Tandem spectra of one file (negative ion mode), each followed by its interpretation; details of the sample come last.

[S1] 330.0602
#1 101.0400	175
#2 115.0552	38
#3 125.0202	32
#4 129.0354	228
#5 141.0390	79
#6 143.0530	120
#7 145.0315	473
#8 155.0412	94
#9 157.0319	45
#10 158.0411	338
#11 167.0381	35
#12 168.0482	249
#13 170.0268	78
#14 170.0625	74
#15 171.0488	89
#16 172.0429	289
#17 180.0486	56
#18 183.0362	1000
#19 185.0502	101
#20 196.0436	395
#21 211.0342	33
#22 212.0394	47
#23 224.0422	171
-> By mass alone: 101.0400 C8H5-. Ranked ion formulas (unconfirmed): C17H13FNO3S- 0.10. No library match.

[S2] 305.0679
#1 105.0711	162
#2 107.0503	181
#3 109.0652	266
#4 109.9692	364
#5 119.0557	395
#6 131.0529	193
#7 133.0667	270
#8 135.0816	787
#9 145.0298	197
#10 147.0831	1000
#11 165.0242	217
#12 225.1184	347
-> By mass alone: 135.0816 C9H11O-, 107.0503 C7H7O-, 105.0711 C8H9-. No confident formula. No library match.

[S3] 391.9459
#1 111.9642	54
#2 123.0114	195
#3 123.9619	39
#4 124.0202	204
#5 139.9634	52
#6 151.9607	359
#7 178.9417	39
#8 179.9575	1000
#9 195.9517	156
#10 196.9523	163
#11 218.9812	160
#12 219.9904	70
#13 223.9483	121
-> Reads as inorganic or metal-containing ion. (p = 0.65).

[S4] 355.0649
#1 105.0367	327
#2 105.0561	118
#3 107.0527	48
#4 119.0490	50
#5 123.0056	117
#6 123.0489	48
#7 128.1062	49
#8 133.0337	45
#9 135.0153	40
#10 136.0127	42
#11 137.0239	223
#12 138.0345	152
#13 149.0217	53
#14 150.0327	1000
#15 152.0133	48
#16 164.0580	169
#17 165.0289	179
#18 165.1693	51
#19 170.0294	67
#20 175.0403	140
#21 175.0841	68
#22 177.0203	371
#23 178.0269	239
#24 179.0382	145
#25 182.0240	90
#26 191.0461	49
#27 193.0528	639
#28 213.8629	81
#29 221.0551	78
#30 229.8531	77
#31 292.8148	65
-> By mass alone: 105.0561 C4H9O3-. No confident formula. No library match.

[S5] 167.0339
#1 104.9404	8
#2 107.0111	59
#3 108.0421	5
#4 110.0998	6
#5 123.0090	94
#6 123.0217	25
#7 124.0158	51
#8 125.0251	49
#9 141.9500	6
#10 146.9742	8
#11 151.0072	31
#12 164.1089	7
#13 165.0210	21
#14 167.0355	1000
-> By mass alone: 125.0251 C6H5O3-. No confident formula. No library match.

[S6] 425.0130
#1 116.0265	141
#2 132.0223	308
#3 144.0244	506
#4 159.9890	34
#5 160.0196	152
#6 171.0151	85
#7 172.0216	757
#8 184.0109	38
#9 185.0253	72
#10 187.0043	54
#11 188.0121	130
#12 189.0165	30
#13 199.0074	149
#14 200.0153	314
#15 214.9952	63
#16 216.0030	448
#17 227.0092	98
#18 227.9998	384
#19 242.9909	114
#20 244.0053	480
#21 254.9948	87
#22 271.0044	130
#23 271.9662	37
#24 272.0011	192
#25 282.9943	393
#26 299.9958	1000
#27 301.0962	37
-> Ranked ion formulas (unconfirmed): C16H13N2O8S2- 0.29. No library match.

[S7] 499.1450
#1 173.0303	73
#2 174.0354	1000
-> Ranked ion formulas (unconfirmed): C27H23N4O4S- 0.10. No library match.

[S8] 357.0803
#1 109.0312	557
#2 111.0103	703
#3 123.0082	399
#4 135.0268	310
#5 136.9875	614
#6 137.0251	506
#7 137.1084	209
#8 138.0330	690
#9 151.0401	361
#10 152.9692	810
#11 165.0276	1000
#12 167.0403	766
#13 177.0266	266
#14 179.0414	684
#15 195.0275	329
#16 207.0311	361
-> Losses from the precursor: C6H10O5 to 195.0275. By mass alone: 137.1084 C8H13N2-. No confident formula. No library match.

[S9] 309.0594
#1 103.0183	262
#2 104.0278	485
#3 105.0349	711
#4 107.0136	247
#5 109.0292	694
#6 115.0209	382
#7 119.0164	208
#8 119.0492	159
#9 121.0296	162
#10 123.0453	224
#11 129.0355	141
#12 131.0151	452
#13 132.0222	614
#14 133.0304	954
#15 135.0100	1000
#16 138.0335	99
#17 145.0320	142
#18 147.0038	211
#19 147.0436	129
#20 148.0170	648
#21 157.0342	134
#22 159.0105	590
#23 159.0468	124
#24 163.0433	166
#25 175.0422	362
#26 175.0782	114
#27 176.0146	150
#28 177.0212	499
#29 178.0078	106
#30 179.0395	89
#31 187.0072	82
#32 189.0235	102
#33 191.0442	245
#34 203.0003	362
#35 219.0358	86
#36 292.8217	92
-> By mass alone: 123.0453 C7H7O2-. No confident formula. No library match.

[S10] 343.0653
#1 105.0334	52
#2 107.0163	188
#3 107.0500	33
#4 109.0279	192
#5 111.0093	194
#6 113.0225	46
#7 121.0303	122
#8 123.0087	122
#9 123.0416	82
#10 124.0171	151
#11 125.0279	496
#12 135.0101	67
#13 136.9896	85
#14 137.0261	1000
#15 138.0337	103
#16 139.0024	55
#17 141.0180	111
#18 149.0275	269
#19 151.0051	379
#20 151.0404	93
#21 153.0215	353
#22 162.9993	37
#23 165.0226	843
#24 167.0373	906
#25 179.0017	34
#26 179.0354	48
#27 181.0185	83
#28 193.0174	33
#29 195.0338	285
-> By mass alone: 111.0093 C5H3O3-. No confident formula. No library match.

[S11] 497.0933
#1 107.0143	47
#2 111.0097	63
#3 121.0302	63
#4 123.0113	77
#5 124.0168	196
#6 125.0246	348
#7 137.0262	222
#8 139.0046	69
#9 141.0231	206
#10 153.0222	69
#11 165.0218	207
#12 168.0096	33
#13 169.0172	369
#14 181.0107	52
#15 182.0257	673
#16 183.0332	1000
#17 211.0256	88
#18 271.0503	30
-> By mass alone: 125.0246 C6H5O3-. Ranked ion formulas (unconfirmed): C15H22N4O13P- 0.31. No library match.

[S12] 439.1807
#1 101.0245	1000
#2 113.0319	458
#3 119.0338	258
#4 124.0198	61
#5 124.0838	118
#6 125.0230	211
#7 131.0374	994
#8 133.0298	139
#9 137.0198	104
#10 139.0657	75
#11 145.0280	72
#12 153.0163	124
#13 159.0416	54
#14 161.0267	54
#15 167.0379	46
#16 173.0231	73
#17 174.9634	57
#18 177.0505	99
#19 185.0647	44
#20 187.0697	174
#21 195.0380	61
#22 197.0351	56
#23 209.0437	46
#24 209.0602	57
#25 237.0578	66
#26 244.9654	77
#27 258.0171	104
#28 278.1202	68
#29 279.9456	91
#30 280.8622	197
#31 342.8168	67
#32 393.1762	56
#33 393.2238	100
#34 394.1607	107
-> Losses from the precursor: CH3NO to 394.1607. By mass alone: 101.0245 C4H5O3-. No confident formula. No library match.

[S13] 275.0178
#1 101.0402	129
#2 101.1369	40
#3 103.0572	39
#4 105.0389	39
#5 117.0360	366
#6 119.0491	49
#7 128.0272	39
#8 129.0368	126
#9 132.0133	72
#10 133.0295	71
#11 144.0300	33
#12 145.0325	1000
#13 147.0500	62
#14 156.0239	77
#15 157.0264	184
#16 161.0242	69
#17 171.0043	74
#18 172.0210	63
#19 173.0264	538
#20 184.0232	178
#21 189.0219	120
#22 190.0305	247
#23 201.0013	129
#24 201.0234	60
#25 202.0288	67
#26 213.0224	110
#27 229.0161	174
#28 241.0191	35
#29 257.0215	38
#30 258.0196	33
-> Best ion formula, uncertain: C11H6F3O5-.

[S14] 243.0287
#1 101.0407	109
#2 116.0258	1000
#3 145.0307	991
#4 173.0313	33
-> Ranked ion formulas (unconfirmed): C7H8N4O4P- 0.34; C8H8ClN4O3- 0.08. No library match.

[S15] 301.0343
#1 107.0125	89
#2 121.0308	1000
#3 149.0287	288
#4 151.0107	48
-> Best ion formula, uncertain: C15H9O7-.
